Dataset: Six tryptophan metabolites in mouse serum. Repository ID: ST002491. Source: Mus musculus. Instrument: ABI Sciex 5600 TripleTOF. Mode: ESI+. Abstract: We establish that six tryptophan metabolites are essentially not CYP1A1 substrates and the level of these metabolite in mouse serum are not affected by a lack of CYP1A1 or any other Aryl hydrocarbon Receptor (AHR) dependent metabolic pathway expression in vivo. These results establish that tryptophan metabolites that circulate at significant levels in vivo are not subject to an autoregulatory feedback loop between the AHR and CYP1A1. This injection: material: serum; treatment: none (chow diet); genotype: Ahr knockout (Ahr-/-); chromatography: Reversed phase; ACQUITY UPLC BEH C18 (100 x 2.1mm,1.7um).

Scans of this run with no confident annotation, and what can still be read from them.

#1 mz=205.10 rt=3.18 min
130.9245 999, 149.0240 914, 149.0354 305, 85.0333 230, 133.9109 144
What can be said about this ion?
Likely inorganic or metal-containing ion. This scan alone may not settle the call.

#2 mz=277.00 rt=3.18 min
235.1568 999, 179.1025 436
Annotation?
Likely inorganic or metal-containing ion. This scan alone may not settle the call.

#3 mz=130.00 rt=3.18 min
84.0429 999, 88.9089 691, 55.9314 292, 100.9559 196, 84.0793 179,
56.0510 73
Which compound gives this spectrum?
Likely inorganic or metal-containing ion. This scan alone may not settle the call.

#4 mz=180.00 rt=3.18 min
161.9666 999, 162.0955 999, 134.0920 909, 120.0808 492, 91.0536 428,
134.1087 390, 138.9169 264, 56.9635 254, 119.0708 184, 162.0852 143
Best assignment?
Likely inorganic or metal-containing ion. This scan alone may not settle the call.

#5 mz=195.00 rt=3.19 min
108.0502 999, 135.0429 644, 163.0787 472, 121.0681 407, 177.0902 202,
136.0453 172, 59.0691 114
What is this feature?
Likely inorganic or metal-containing ion. This scan alone may not settle the call.

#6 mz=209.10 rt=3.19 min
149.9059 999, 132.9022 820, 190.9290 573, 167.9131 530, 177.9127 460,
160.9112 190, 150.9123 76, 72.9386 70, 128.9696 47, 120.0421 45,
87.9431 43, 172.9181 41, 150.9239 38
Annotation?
Likely inorganic or metal-containing ion.

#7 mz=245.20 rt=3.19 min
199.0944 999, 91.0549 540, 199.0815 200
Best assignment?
Likely inorganic or metal-containing ion. This scan alone may not settle the call.

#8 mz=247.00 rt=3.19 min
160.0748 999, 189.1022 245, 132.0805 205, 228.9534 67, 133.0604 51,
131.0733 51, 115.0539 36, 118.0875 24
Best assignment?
Likely inorganic or metal-containing ion. This scan alone may not settle the call.
